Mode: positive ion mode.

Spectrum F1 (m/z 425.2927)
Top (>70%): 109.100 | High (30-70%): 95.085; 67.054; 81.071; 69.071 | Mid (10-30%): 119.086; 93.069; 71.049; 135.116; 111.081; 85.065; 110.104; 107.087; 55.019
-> Tentative composition C24H41O6+. Another ion of the same compound would help confirm this. It comes off at 186 s.

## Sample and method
Study organism: Marine sponges, algae and tunicates
Study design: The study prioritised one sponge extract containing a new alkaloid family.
Material: marine sponge n-BuOH extract
Method: UPLC-QTOF MS/MS, Agilent 6545
Extract: n-BuOH partition of EtOH extract
Project: Marine Specimens Lab
MassIVE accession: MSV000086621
